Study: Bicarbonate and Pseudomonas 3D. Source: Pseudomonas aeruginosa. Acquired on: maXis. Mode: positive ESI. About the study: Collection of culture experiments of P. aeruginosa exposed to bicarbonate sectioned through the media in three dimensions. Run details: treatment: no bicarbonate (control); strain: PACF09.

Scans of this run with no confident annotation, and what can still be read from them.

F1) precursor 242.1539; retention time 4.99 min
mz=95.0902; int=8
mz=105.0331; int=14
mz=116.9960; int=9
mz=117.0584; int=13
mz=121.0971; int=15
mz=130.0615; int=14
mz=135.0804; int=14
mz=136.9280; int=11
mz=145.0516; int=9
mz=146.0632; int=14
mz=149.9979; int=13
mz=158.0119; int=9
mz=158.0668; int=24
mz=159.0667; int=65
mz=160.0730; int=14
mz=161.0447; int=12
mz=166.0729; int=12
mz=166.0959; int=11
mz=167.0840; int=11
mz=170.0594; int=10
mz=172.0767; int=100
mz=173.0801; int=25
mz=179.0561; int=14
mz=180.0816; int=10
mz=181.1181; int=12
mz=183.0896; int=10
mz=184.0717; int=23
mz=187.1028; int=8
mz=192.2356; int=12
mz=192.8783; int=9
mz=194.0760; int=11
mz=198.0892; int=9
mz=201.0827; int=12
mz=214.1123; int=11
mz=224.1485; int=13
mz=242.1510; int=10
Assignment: Ion formula C16H20NO+; adduct and structure open. Some main peaks are unassigned, so the spectrum may be mixed.

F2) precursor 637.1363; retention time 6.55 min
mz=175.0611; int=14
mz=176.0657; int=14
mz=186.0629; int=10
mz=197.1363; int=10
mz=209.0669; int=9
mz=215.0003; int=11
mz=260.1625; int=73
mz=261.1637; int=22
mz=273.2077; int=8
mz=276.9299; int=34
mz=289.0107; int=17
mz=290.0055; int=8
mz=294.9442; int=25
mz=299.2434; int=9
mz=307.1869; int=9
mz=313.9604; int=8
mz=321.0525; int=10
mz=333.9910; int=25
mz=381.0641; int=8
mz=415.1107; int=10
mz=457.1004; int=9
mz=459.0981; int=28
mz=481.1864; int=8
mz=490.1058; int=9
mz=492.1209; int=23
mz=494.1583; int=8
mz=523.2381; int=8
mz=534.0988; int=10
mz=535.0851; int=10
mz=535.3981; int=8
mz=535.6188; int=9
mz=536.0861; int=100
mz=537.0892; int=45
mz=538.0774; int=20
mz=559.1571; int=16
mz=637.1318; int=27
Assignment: Candidate ion formulas, none certain: C20H31N4NaO16P+ (score 0.09, explains 100%).

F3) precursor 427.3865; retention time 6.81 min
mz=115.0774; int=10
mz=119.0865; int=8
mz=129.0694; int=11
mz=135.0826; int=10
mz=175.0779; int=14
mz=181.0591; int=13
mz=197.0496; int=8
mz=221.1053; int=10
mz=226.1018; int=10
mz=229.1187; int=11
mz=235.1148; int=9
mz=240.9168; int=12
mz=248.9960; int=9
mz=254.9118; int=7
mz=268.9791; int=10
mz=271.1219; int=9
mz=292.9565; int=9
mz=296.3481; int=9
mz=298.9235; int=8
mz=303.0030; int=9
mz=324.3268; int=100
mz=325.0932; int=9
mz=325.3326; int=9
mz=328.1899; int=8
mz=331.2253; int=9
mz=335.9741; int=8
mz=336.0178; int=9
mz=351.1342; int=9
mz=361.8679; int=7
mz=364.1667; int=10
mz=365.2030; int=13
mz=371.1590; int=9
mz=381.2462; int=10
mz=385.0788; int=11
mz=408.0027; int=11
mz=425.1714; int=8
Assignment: Tentative composition C25H51N2O3+. This scan alone may not settle the call.

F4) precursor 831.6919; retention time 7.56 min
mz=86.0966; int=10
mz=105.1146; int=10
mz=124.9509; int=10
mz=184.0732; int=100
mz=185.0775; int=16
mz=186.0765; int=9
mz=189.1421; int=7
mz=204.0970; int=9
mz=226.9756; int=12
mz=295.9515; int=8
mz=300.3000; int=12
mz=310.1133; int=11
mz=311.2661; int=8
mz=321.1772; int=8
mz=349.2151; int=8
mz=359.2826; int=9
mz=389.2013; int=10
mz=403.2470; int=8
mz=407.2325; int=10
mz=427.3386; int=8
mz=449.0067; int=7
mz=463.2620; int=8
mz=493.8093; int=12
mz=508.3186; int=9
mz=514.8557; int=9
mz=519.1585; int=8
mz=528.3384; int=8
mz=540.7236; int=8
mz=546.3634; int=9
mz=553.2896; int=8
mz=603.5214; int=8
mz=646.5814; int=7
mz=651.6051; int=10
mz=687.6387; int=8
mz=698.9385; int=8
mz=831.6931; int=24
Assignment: Tentative composition C47H96N2O7P+.
Fragment ions: 86.0966: C5H12N+; 184.0732: C5H15NO4P+; 831.6931: precursor

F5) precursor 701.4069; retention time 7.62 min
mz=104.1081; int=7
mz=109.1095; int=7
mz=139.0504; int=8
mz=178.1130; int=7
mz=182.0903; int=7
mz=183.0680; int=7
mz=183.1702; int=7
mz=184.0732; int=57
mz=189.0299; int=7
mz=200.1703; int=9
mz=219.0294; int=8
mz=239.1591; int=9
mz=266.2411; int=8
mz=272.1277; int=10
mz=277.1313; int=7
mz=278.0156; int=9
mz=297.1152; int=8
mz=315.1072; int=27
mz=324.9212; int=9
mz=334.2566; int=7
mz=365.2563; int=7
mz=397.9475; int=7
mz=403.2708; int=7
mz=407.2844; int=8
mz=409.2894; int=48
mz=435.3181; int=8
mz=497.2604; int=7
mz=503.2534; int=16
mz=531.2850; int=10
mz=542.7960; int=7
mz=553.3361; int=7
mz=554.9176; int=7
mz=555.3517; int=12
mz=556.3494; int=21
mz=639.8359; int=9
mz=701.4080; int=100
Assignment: Precursor loses C6H10O4 to 555.3517. Candidate ion formulas, none certain: C41H54FN4O5+ (score 0.34, explains 88%).

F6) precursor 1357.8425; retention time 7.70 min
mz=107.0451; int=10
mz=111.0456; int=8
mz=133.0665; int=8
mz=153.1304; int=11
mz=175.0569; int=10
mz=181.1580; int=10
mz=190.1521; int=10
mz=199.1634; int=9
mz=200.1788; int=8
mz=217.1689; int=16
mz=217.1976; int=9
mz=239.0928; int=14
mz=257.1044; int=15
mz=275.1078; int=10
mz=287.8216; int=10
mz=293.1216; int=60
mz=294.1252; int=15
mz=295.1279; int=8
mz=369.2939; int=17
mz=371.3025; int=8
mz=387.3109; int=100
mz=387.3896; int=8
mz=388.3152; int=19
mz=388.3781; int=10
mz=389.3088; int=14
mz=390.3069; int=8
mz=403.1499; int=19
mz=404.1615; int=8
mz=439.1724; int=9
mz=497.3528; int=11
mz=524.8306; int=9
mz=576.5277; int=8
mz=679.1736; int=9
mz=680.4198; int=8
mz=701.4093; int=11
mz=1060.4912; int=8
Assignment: Tentative composition C68H125O26+. This scan alone may not settle the call. Confidence 0.74.
Ranked candidates for C34H62O13 [2M+H]+: 0.06 CCCCCCCCCC(CC(=O)OC(CCCCCCC)CC(=O)O)OC1OC(C)C(O)C(O)C1OC1OC(C)C(O)C(O)C1O; 0.04 CCCCCCCCCC(CC(=O)O)OC(=O)CC(CCCCCCC)OC1OC(C)C(O)C(O)C1OC1OC(C)C(O)C(O)C1O; 0.90 none of these
Fragment ions: 181.1580: C12H21O+; 239.0928: C12H15O5+; 275.1078: C19H15O2+; 293.1216: C12H21O8+; 387.3109: C22H43O5+; 403.1499: C32H19+; 439.1724: C25H27O7+

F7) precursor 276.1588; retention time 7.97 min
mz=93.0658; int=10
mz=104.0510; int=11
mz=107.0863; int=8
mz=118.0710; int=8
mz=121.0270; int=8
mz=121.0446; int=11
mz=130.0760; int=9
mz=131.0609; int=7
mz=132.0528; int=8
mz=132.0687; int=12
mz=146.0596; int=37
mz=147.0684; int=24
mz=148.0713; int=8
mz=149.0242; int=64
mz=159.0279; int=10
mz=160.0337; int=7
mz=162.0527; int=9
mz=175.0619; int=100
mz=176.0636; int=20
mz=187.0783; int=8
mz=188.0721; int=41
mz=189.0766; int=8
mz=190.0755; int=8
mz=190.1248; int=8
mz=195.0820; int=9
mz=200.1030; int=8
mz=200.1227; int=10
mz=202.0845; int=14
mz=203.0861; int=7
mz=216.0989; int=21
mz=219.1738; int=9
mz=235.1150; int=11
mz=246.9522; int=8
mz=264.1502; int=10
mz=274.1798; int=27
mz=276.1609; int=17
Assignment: C16H22NO3+; most likely C16H21NO3 as [M+H]+. No structure assigned. Confidence 0.81.
Fragment ions: 107.0863: C8H11+; 121.0270: C7H5O2+; 146.0596: C9H8NO+; 147.0684: C9H9NO+•; 149.0242: C8H5O3+; 175.0619: C10H9NO2+•; 202.0845: C12H12NO2+ loss of C4H10O; 276.1609: precursor

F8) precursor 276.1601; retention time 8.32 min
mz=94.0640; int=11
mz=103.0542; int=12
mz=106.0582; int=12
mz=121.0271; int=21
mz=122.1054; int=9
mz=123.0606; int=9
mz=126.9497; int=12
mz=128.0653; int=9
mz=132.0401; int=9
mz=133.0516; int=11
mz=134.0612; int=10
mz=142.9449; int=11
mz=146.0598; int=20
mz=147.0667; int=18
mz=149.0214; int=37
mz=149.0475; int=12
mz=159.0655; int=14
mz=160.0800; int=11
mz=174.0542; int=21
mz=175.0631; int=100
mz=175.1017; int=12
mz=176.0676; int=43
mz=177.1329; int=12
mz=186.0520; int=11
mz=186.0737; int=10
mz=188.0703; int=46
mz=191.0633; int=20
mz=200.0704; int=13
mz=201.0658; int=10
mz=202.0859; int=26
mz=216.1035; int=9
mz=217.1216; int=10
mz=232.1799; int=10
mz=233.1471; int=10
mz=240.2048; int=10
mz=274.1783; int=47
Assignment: C16H22NO3+; most likely C16H21NO3 as [M+H]+. No structure assigned. Confidence 0.89.
Ranked candidates for C16H21NO3 [M+H]+: 0.05 3-hydroxy-2-(7-hydroxyheptyl)-1H-quinolin-4-one, OCCCCCCCc1nc2ccccc2c(O)c1O (in silico); 0.05 CCCC(O)CCCc1nc2ccccc2c(O)c1O (in silico); 0.90 none of these
Fragment ions: 94.0640: C6H8N+; 103.0542: C8H7+; 121.0271: C7H5O2+; 133.0516: C8H7NO+•; 146.0598: C9H8NO+; 147.0667: C9H9NO+•; 149.0475: C8H7NO2+•; 174.0542: C10H8NO2+; 175.0631: C10H9NO2+•; 188.0703: C11H10NO2+ loss of C5H12O; 202.0859: C12H12NO2+ loss of C4H10O; 217.1216: C14H17O2+ loss of C2H5NO

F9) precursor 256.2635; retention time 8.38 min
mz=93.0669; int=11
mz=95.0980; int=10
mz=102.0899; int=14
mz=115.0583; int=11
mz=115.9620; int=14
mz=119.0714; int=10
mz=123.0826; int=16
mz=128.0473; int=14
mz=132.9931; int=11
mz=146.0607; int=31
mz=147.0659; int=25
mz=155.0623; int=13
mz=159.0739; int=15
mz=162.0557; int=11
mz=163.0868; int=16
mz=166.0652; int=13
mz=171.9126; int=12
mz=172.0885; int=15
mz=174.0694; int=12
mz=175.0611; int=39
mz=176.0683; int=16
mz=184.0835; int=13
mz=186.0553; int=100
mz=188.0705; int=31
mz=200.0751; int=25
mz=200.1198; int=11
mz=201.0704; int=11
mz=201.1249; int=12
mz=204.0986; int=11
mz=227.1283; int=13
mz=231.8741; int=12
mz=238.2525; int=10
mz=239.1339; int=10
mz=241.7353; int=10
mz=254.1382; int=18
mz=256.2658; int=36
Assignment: Tentative composition C16H34NO+. Some main peaks are unassigned, so the spectrum may be mixed.

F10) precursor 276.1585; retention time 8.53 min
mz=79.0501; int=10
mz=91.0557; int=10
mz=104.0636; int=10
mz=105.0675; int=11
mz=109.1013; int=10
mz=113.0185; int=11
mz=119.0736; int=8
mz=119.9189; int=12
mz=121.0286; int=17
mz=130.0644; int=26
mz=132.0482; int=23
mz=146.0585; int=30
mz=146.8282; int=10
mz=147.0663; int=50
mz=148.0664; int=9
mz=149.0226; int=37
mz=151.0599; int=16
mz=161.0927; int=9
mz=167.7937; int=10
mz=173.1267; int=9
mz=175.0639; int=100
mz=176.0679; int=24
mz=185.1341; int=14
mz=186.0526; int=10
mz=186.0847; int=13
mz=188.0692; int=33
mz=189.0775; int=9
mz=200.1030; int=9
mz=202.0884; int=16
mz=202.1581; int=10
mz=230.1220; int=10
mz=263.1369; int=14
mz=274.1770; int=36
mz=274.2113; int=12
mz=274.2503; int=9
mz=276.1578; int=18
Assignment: C16H22NO3+; most likely C16H21NO3 as [M+H]+. No structure assigned.

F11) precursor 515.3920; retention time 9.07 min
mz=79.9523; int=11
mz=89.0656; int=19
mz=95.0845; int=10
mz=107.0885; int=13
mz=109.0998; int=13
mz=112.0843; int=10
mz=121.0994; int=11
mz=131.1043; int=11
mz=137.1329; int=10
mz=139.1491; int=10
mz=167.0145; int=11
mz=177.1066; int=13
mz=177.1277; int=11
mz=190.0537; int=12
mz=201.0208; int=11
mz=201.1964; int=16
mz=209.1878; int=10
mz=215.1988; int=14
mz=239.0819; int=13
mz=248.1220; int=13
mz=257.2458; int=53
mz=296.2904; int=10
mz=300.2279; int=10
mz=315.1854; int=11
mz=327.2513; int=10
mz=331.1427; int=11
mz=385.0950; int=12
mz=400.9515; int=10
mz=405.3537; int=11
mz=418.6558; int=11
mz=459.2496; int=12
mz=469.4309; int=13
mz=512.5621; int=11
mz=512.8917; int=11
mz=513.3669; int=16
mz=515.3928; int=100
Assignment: Low-mass fragments fit 139.1491 C10H19+, 137.1329 C10H17+.

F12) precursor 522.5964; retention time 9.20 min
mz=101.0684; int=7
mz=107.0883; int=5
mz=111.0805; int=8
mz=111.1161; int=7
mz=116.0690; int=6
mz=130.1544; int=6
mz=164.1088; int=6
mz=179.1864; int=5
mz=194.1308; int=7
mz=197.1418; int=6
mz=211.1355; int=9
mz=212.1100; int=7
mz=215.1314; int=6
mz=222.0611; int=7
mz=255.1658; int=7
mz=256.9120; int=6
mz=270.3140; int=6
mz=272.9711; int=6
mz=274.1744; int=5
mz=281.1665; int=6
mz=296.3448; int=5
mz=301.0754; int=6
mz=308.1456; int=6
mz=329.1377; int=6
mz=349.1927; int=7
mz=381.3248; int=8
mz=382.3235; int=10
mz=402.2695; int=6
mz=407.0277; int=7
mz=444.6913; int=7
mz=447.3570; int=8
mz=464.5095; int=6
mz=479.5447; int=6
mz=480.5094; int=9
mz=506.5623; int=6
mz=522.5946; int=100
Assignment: Tentative composition C36H76N+.

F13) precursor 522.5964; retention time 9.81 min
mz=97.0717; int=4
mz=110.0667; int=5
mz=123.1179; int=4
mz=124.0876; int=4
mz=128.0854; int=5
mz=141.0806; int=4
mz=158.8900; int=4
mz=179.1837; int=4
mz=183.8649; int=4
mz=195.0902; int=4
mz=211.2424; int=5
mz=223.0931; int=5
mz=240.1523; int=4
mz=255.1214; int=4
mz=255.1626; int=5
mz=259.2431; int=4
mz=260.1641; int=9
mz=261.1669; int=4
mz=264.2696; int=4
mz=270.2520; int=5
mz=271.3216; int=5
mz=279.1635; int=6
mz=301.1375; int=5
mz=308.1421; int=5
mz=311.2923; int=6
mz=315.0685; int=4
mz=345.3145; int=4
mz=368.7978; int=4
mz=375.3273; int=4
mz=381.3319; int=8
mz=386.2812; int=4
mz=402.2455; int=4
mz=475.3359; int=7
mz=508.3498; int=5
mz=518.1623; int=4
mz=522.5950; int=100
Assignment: Tentative composition C36H76N+.

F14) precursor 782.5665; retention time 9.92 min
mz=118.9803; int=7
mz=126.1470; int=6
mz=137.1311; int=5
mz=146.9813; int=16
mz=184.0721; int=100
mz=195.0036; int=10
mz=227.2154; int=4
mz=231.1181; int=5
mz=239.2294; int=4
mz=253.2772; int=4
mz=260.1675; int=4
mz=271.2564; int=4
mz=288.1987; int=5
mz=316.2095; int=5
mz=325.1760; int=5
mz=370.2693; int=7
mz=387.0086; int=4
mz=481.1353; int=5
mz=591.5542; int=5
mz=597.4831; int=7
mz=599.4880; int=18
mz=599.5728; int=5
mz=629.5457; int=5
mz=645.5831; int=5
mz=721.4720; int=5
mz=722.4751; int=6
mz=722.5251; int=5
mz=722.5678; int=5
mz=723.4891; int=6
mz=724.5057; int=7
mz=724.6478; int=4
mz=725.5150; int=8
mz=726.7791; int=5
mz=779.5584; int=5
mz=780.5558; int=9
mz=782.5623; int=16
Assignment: C44H81NO8P+; most likely C44H80NO8P as [M+H]+. No structure assigned. Confidence 0.90.
Fragment ions: 137.1311: C10H17+; 184.0721: C5H15NO4P+; 195.0036: C5H8O6P+; 231.1181: C18H15+; 316.2095: C16H30NO5+; 325.1760: C14H30O6P+; 370.2693: C17H41NO5P+; 599.5728: C41H75O2+; 645.5831: C42H77O4+; 723.4891: C41H72O8P+ loss of C3H9N; 725.5150: C41H74O8P+ loss of C3H7N

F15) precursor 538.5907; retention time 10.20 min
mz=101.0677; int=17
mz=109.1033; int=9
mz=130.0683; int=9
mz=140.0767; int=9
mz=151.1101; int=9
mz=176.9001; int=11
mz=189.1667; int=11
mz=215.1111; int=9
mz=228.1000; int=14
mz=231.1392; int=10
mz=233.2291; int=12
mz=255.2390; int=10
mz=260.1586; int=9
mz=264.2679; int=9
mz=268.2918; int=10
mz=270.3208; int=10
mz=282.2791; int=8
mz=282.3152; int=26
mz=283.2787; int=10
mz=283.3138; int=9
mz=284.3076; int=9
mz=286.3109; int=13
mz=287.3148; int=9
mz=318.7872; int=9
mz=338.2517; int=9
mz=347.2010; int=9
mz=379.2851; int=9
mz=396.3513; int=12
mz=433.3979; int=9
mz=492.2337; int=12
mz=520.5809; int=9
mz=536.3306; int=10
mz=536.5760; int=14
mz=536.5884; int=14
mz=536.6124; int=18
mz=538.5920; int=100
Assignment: Tentative composition C36H76NO+.

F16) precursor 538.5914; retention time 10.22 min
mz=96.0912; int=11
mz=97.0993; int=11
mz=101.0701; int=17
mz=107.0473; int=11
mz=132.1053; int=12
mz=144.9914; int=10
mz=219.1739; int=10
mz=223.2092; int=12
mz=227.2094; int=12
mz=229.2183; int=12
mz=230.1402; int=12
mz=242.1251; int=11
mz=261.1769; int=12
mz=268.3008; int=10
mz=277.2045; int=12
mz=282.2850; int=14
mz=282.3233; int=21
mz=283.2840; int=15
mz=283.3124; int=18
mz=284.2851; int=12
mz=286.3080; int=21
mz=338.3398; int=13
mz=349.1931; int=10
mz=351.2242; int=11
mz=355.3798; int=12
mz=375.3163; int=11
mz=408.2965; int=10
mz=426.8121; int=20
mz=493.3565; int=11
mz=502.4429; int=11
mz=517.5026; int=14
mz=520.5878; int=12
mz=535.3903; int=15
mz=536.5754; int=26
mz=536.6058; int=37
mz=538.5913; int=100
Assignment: Tentative composition C36H76NO+. Some main peaks are unassigned, so the spectrum may be mixed.
